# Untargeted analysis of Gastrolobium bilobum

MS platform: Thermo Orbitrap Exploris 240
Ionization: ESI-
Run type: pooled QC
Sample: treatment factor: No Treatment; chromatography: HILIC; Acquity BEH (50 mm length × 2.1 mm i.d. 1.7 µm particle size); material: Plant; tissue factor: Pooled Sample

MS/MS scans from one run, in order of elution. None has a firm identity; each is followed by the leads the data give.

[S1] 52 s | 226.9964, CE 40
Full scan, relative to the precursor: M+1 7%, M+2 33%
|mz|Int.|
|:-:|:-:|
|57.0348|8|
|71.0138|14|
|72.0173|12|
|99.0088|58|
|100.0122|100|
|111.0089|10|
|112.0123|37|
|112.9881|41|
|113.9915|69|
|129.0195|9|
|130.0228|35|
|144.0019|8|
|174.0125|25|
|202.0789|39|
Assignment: Ion formula probably C6H8ClO7-. Another ion of the same compound would help confirm this. Much of the strong signal is not assigned to this ion.

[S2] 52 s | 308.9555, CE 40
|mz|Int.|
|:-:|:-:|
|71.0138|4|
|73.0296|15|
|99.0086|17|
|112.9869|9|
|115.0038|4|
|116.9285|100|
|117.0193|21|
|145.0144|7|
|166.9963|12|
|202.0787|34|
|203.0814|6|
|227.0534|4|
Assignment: By mass alone: 99.0086 C4H3O3-, 73.0296 C3H5O2-. The spectrum may be mixed.

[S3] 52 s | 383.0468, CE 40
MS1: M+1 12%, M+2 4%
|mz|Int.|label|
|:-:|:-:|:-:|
|57.0347|12|C3H5O-|
|59.0140|9|C2H3O2-|
|71.0141|20|C3H3O2-|
|87.0090|12|C3H3O3-|
|99.0088|60|C4H3O3-|
|111.0089|11|C5H3O3-|
|112.9880|55|C4HO4-|
|115.0042|13|C4H3O4-|
|129.0196|16|C5H5O4-|
|142.9987|33|C5H3O5-|
|173.0094|48|C6H5O6-|
|175.0135|19||
|202.0789|100||
|203.0829|18||
Assignment: Ion formula probably C12H15O14-.
Structure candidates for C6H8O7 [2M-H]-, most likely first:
5-[(1S)-1,2-dihydroxyethyl]-3,4,5-trihydroxyfuran-2-one, O=C1OC(O)(C(O)CO)C(O)=C1O 0.19
5-[(1S)-1,2-dihydroxyethyl]-3,3-dihydroxyoxolane-2,4-dione, O=C1OC(C(O)CO)C(=O)C1(O)O 0.15
1-(hydroxymethyl)ethane-1,1,2-tricarboxylic acid, O=C(O)CC(CO)(C(=O)O)C(=O)O 0.05
something else 0.61

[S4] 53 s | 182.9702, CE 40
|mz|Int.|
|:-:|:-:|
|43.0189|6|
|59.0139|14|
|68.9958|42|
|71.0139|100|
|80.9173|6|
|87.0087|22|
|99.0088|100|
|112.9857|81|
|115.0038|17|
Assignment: By mass alone: 115.0038 C4H3O4-, 99.0088 C4H3O3-, 87.0087 C3H3O3-, 71.0139 C3H3O2-, 59.0139 C2H3O2-, 43.0189 C2H3O-.

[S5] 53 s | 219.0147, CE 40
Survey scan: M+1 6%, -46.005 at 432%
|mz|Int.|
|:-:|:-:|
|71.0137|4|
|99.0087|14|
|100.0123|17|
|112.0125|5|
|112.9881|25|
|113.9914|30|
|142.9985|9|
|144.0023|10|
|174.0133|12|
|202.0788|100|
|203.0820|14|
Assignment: Ion formula probably C7H7O8-. Much of the strong signal is not assigned to this ion.

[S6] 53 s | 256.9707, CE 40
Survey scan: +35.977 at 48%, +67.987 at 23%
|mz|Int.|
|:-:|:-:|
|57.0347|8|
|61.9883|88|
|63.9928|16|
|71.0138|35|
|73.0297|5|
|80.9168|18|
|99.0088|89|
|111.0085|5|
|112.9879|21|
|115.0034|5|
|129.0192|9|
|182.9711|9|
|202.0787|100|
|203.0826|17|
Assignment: By mass alone: 115.0034 C4H3O4-, 99.0088 C4H3O3-, 71.0138 C3H3O2-.

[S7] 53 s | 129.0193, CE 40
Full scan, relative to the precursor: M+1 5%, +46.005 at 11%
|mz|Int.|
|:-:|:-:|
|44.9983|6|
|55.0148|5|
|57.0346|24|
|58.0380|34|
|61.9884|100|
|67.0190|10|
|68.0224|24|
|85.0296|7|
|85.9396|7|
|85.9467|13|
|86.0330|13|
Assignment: Ion formula C5H5O4-; adduct and structure open. Much of the strong signal is not assigned to this ion.

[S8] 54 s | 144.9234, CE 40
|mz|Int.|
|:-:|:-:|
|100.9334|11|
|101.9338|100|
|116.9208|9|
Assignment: Likely inorganic or metal-containing ion.

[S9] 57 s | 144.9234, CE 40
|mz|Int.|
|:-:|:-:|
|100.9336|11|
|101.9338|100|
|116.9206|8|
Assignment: Likely inorganic or metal-containing ion.

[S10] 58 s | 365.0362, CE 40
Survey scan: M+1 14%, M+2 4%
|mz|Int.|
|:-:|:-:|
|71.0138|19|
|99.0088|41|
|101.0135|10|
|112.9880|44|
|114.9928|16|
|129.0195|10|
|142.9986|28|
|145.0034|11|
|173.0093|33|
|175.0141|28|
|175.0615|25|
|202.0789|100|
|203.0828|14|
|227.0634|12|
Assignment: Ion formula probably C12H13O13-. Another ion of the same compound would help confirm this.

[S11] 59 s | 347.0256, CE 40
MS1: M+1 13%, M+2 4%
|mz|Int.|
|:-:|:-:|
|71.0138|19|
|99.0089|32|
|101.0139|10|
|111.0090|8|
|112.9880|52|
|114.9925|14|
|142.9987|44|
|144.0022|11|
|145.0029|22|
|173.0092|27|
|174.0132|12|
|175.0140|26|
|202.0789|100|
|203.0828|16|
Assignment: Ion formula probably C12H11O12-. Much of the strong signal is not assigned to this ion.

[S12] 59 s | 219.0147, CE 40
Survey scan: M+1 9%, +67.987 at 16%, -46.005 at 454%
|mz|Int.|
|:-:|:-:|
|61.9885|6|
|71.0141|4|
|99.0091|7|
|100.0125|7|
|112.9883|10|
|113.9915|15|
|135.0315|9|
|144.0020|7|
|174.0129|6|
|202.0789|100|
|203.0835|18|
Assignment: Ion formula probably C7H7O8-. Much of the strong signal is not assigned to this ion.

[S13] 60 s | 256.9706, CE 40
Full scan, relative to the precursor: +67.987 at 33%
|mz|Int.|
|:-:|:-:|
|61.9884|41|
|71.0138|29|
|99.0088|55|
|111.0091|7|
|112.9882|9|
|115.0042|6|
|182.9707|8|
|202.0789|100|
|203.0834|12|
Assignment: By mass alone: 115.0042 C4H3O4-, 99.0088 C4H3O3-, 71.0138 C3H3O2-.

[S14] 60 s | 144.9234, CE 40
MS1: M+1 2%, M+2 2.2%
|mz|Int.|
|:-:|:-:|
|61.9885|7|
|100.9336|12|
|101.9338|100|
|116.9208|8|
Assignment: Likely inorganic or metal-containing ion.

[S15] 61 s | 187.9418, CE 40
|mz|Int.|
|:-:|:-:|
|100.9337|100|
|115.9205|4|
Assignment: Likely inorganic or metal-containing ion.

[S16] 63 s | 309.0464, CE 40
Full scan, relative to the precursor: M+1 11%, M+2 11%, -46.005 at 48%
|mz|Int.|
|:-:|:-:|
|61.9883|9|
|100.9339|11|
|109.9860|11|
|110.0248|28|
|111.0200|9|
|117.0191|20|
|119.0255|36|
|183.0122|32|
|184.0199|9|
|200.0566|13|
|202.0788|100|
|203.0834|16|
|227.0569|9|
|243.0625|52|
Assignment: Ion formula probably C10H13O11-. A better scan would help confirm this. Much of the strong signal is not assigned to this ion.

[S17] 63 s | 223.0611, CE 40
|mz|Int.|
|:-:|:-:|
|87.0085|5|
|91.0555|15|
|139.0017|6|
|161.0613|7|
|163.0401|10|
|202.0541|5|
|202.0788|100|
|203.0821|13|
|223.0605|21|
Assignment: C11H11O5-; most likely C11H12O5 as [M-H]-. No structure assigned. Much of the strong signal is not assigned to this ion.

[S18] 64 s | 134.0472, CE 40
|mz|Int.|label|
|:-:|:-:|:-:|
|57.0245|1||
|66.0099|1||
|92.0255|3|C4H2N3- (loss of CH2N2)|
|107.0364|12|C4H3N4- (loss of HCN)|
|134.0473|100|precursor|
Assignment: [M-H]- of C5H5N5, probably Adenine, Nc1nc[nH]c2ncnc1-2.
Structure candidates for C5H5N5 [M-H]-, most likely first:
Adenine, Nc1nc[nH]c2ncnc1-2 0.76
1H-Pyrazolo[3,4-d]pyrimidin-4-amine, Nc1ncnc2[nH]ncc12 0.03
something else 0.21

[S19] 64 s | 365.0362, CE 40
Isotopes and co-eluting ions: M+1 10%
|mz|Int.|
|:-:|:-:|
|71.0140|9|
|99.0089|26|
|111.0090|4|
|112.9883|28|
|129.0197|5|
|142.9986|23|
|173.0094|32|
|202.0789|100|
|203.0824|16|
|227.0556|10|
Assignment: Ion formula probably C12H13O13-. Another ion of the same compound would help confirm this. Much of the strong signal is not assigned to this ion.

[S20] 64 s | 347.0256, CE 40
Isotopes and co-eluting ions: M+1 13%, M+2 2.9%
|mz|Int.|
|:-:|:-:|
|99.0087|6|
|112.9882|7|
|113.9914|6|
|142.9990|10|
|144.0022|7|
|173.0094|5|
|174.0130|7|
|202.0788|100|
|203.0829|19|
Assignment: Ion formula probably C12H11O12-. A better scan would help confirm this. Much of the strong signal is not assigned to this ion.

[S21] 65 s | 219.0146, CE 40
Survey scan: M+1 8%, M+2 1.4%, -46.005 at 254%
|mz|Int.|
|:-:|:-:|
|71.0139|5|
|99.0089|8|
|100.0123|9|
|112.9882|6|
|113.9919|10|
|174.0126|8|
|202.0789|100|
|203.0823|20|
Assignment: Ion formula probably C7H7O8-. Much of the strong signal is not assigned to this ion.

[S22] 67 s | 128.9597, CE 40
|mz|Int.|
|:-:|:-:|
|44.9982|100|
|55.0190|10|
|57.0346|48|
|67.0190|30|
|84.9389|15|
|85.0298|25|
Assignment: Unknown. The spectrum may be mixed.

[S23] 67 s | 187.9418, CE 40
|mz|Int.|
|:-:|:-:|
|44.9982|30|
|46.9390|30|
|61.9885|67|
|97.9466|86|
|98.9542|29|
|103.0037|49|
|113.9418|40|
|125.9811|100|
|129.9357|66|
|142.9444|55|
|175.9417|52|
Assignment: Likely inorganic or metal-containing ion.

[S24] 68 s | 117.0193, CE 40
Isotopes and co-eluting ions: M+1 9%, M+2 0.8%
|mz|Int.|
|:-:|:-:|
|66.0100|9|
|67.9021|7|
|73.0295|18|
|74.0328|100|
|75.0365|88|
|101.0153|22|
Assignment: C4H5O4-; most likely C4H6O4 as [M-H]-. No structure assigned. Much of the strong signal is not assigned to this ion.

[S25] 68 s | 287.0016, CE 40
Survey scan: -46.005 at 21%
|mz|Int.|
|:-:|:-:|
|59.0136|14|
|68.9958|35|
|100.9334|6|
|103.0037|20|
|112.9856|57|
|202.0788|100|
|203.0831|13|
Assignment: By mass alone: 103.0037 C3H3O4-, 59.0136 C2H3O2-.

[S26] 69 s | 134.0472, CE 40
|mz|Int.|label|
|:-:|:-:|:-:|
|66.0100|2||
|92.0252|3|C4H2N3- (loss of CH2N2)|
|107.0364|12|C4H3N4- (loss of HCN)|
|134.0473|100|precursor|
Assignment: [M-H]- of C5H5N5; best candidate, uncertain: Adenine, Nc1nc[nH]c2ncnc1-2.
Structure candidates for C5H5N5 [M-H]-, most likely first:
Adenine, Nc1nc[nH]c2ncnc1-2 0.60
1H-Pyrazolo[3,4-d]pyrimidin-4-amine, Nc1ncnc2[nH]ncc12 0.08
something else 0.32

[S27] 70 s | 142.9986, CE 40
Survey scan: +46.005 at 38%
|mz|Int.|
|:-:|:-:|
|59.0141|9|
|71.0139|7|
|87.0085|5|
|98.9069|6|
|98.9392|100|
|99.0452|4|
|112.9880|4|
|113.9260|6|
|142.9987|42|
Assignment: C5H3O5-; most likely C5H4O5 as [M-H]-. No structure assigned. Much of the strong signal is not assigned to this ion.

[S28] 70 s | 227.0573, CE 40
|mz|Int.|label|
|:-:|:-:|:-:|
|57.0344|10|C3H5O- (loss of C7H6O5)|
|59.0139|4|C2H3O2- (loss of C8H8O4)|
|71.0138|16|C3H3O2- (loss of C7H8O4)|
|73.0295|5|C3H5O2- (loss of C7H6O4)|
|83.0140|6|C4H3O2- (loss of C6H8O4)|
|85.0292|8|C4H5O2- (loss of C6H6O4)|
|99.0088|100|C4H3O3- (loss of C6H8O3)|
|111.0089|26|C5H3O3- (loss of C5H8O3)|
|112.9881|77|C4HO4- (loss of C6H10O2)|
|129.0194|18|C5H5O4- (loss of C5H6O2)|
|142.9987|7|C5H3O5- (loss of C5H8O)|
|173.0094|20|C6H5O6- (loss of C4H6)|
|202.0789|40||
|203.0825|7||
Assignment: Ion formula probably C10H11O6-. The spectrum may be mixed.

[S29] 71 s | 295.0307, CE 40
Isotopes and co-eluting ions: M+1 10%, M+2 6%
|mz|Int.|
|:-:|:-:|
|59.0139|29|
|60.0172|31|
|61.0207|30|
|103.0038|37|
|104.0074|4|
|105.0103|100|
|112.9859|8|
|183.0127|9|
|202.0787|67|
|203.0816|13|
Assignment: By mass alone: 103.0038 C3H3O4-, 59.0139 C2H3O2-.
